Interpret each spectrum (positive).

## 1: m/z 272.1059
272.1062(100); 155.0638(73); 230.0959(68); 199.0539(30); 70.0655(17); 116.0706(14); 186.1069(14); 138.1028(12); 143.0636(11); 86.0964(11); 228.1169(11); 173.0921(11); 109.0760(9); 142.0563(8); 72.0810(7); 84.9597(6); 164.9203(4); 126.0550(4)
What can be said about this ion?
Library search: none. Ranked ion formulas (unconfirmed): C11H18N3O3S+ (score 0.63, explains 91%). If right, neutral C11H17N3O3S, [M+H]+. Under C11H18N3O3S+: assigned ions: 230.0959 C9H16N3O2S+, 199.0539 C8H11N2O2S+, 155.0638 C7H11N2S+, 138.1028 C7H12N3+, 116.0706 C5H10NO2+, 70.0655 C4H8N+. Mass differences fit C2H2O to 230.0959, CO2 to 228.1169, C3H2O3 to 186.1069, C5H7NO3 to 143.0636. Elutes at 28 s.

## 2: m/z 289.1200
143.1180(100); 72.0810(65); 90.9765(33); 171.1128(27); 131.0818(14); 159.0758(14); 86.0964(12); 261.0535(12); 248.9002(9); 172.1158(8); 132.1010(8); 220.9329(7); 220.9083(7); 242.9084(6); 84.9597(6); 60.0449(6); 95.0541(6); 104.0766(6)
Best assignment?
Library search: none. No confident formula. Fragments with one fitting formula: 171.1128 C8H15N2O2+, 159.0758 C6H11N2O3+, 143.1180 C7H15N2O+, 131.0818 C5H11N2O2+, 72.0810 C4H10N+. Elutes at 53 s.

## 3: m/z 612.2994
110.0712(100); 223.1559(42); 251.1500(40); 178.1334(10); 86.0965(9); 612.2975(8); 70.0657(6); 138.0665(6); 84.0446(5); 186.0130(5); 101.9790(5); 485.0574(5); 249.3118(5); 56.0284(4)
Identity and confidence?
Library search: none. No confident formula. Fragments with one fitting formula: 110.0712 C5H8N3+, 86.0965 C5H12N+, 84.0446 C4H6NO+, 70.0657 C4H8N+. Often a marker: 110.0712 (histidine immonium); isomers are possible. Elutes at 101 s.

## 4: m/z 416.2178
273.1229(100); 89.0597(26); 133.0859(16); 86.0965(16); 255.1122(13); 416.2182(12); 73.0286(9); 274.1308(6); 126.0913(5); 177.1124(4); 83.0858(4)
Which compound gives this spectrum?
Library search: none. Ranked ion formulas (unconfirmed): C22H30N3O5+ (score 0.73, explains 94%). If right, neutral C22H29N3O5, [M+H]+. Under C22H30N3O5+: fragment formulas: 273.1229 C15H17N2O3+, 255.1122 C15H15N2O2+, 86.0965 C5H12N+. Elutes at 128 s.

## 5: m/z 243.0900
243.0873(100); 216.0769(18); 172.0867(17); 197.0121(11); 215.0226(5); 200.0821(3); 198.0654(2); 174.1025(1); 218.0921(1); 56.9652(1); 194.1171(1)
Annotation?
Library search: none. No confident formula. Elutes at 138 s.

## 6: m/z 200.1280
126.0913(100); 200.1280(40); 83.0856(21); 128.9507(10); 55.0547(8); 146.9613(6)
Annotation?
Fragment formulas: 126.0913 C7H12NO+, 83.0856 C6H11+. Ion C10H18NO3+, likely [M+H]+ of C10H17NO3; structure open. Elutes at 143 s.

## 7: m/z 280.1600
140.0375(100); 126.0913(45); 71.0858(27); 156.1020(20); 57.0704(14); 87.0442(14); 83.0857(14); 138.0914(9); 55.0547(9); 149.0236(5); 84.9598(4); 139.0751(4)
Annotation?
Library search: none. No confident formula. Fragments with one fitting formula: 71.0858 C5H11+, 57.0704 C4H9+, 55.0547 C4H7+. Elutes at 154 s.

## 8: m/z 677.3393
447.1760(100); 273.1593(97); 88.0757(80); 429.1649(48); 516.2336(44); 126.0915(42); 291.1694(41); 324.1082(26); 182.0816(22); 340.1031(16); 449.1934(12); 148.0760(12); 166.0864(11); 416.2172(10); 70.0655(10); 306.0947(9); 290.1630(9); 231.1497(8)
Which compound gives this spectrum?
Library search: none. No confident formula. Fragments with one fitting formula: 126.0915 C7H12NO+, 88.0757 C4H10NO+, 70.0655 C4H8N+. Elutes at 159 s.

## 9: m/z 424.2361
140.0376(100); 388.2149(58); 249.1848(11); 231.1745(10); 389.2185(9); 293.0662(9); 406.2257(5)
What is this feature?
Peaks explained: 388.2149 C19H34NO5S+, 140.0376 C3H10NO3S+. Best ion formula, uncertain: C19H38NO7S+. Elutes at 160 s.

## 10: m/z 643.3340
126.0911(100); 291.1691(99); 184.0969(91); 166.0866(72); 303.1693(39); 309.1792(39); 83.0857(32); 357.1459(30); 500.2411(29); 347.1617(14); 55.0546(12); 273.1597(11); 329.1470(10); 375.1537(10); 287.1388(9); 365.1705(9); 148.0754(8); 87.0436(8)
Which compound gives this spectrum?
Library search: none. No confident formula. Fragments with one fitting formula: 166.0866 C9H12NO2+, 126.0911 C7H12NO+, 87.0436 C4H7O2+, 83.0857 C6H11+, 55.0546 C4H7+. Elutes at 167 s.

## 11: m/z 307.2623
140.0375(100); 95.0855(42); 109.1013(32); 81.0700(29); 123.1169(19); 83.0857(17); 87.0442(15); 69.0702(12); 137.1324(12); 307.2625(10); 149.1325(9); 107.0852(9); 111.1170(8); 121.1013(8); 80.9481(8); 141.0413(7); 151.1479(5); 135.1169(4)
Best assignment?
Assigned ions: 109.1013 C8H13+, 95.0855 C7H11+. Ion C20H35O2+, likely [M+H]+ of C20H34O2; structure open. Elutes at 181 s.
Candidates for C20H34O2 [M+H]+, with the chance of each: CC1=C(CCC(C)CC=CC(C)CC(=O)O)C(C)(C)CCC1: 0.08; C=C1CCC2C(C)(C)CCCC2(C)C1CCC(C)CC(=O)O: 0.06; none of these: 0.86

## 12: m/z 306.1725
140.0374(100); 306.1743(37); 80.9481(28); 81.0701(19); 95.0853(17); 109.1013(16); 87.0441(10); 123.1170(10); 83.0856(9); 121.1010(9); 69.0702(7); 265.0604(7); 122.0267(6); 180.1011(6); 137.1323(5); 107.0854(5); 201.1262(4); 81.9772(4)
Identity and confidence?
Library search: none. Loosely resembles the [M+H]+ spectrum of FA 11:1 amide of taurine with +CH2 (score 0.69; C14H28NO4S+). Ranked ion formulas (unconfirmed): C14H28NO4S+ (score 0.54, explains 69%). If right, neutral C14H27NO4S, [M+H]+. Fragments with one fitting formula: 123.1170 C9H15+, 109.1013 C8H13+, 95.0853 C7H11+, 87.0441 C4H7O2+, 81.0701 C6H9+. Elutes at 182 s.

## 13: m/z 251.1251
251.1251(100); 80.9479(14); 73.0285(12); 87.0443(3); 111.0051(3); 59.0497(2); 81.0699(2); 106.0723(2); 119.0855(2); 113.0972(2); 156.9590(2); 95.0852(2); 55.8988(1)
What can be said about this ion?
Best ion formula, uncertain: C12H20NaO4+. Another ion of the same compound would help confirm this. Elutes at 185 s.

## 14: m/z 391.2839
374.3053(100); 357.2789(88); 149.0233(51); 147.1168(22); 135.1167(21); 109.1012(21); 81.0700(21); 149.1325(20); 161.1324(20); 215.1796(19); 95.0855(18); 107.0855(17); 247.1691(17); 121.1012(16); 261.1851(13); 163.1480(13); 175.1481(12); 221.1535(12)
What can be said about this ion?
Assigned ions: 149.0233 C8H5O3+, 147.1168 C11H15+, 135.1167 C10H15+, 109.1012 C8H13+. Ion C24H39O4+, likely [M+H]+ of C24H38O4; structure open. Elutes at 187 s.

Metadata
Source given for the study: environmental samples
MS platform: Q Exactive
Preparation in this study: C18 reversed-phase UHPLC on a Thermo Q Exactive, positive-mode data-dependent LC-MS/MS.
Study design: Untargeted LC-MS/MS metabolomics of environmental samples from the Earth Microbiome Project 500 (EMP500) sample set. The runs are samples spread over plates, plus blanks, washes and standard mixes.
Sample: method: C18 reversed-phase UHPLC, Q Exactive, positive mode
Study: EMP 500 Metabolomics
Keywords: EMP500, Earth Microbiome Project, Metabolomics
